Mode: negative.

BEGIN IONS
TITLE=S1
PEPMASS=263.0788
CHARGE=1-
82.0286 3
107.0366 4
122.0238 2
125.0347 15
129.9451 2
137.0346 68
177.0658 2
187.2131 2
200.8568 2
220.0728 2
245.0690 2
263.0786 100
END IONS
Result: Ion formula probably C11H11N4O4-. tR 5.2 min.
Fragment ions: 107.0366 = C4H3N4-; 125.0347 = C5H5N2O2-; 137.0346 = C6H5N2O2-; 263.0786 = C11H11N4O4- precursor

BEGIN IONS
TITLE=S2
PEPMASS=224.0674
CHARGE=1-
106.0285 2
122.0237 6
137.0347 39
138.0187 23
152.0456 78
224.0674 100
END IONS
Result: Likely 2-hydroxy-N'-(4-nitrophenyl)propanehydrazide, CC(O)C(=O)NNc1ccc([N+](=O)[O-])cc1 (C9H11N3O4, [M-H]-). Likely class: Benzene and substituted derivatives. tR 5.5 min.
Ranked candidates for C9H11N3O4 [M-H]-: 0.72 2-hydroxy-N'-(4-nitrophenyl)propanehydrazide, CC(O)C(=O)NNc1ccc([N+](=O)[O-])cc1; 0.28 something else
Fragment ions: 122.0237 = C6H4NO2- from *c1ccc([N+](=O)[O-])cc1; 137.0347 = C6H5N2O2- from *Nc1ccc([N+](=O)[O-])cc1; 138.0187 = C6H4NO3- (loss of C3H6N2O); 152.0456 = C6H6N3O2- from *NNc1ccc([N+](=O)[O-])cc1; 224.0674 = C9H10N3O4- precursor

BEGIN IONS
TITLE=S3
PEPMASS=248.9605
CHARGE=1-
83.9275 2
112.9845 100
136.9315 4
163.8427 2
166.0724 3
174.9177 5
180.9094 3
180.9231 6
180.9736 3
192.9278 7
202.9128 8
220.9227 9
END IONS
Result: Reads as inorganic or metal-containing ion. tR 5.6 min.

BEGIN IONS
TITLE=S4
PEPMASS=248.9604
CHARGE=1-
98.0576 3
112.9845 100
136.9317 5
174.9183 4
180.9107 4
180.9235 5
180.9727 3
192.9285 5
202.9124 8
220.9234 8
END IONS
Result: Reads as inorganic or metal-containing ion. tR 5.1 min.

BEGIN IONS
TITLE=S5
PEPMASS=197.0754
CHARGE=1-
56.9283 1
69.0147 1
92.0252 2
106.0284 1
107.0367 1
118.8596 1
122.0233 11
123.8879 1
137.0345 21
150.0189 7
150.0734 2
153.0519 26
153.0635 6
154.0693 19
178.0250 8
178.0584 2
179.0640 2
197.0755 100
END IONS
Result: Mass differences fit HNCO to 154.0693. tR 5.8 min.

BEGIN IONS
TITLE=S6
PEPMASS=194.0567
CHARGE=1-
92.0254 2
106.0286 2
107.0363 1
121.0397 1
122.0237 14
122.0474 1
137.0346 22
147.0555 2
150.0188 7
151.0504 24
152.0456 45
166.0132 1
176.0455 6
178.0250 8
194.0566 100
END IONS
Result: Tentatively N'-(4-nitrophenyl)acetohydrazide, CC(=O)NNc1ccc([N+](=O)[O-])cc1 or a related isomer (C8H9N3O3, [M-H]-). tR 5.7 min.
Ranked candidates for C8H9N3O3 [M-H]-: 0.16 N'-(4-nitrophenyl)acetohydrazide, CC(=O)NNc1ccc([N+](=O)[O-])cc1; 0.84 something else
Fragment ions: 92.0254 = C4H2N3-; 106.0286 = C6H4NO- (loss of C2H4N2O2); 122.0237 = C6H4NO2- (loss of C2H4N2O); 137.0346 = C6H5N2O2- (loss of C2H3NO); 150.0188 = C7H4NO3- (loss of CH4N2); 151.0504 = C7H7N2O2- (loss of HNCO); 152.0456 = C6H6N3O2- (loss of C2H2O); 176.0455 = C8H6N3O2- (loss of H2O); 178.0250 = C7H4N3O3- (loss of CH4); 194.0566 = C8H8N3O3- precursor

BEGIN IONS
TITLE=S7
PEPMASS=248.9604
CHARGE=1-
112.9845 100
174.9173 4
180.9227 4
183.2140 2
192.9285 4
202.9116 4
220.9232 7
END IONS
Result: Reads as inorganic or metal-containing ion. tR 6.5 min.

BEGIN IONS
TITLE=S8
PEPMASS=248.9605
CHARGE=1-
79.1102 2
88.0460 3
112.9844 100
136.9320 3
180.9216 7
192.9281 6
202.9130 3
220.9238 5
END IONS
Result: Reads as inorganic or metal-containing ion. tR 6.2 min.

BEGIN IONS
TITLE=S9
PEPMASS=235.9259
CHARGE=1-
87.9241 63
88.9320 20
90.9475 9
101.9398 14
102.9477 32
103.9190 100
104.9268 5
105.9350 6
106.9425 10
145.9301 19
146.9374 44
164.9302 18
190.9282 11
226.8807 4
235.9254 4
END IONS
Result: Reads as inorganic or metal-containing ion. tR 4.5 min.

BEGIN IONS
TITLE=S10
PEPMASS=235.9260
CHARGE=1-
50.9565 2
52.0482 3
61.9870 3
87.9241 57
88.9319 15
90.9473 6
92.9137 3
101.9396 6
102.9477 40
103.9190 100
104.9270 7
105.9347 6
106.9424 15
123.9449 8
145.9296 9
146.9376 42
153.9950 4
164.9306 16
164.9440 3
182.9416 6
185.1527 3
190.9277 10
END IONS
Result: Reads as inorganic or metal-containing ion. tR 6.1 min.

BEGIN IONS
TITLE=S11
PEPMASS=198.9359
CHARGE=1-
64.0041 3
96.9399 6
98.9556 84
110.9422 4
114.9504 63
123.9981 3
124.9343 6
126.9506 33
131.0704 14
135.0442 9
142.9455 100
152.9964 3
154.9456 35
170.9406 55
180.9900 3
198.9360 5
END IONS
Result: Reads as inorganic or metal-containing ion. tR 5.4 min.

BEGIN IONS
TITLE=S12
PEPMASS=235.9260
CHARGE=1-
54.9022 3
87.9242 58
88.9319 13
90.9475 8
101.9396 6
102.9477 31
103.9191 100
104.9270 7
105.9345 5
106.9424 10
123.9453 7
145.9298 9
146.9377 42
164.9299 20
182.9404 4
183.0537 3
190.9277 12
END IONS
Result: Reads as inorganic or metal-containing ion. tR 6.8 min.

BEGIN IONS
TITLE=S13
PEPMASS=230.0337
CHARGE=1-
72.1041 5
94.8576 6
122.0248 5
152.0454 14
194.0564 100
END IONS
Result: C8H9ClN3O3-; most likely C8H10ClN3O3 as [M-H]-. No structure assigned. tR 5.7 min.
Fragment ions: 122.0248 = C6H4NO2-; 152.0454 = C6H6N3O2- (loss of C2H3ClO); 194.0564 = C8H8N3O3- (loss of HCl)

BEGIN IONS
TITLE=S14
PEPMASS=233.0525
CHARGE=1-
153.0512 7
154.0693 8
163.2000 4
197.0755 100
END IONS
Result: Ion formula probably C9H14ClN2OS-. A better scan would help confirm this. tR 5.7 min.
Fragment ions: 154.0693 = C8H12NS- (loss of CH2ClNO); 197.0755 = C9H13N2OS- (loss of HCl)

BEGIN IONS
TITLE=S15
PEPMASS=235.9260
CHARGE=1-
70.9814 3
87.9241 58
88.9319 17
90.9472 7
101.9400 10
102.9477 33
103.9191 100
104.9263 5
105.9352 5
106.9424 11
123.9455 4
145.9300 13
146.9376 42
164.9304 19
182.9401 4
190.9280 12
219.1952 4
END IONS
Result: Reads as inorganic or metal-containing ion. tR 5.1 min.

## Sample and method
Sample origin: Homo sapiens
Mass spectrometer: Thermo Q Exactive HF hybrid Orbitrap
Time: infancy
Method: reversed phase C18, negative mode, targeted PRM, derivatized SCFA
Material: stool
Clinical group: no peanut allergy
Sample metadata: chromatography: Reversed phase; Acquity BEH C18 (150 x 2mm, 1.7um); treatment: control_infant
Study: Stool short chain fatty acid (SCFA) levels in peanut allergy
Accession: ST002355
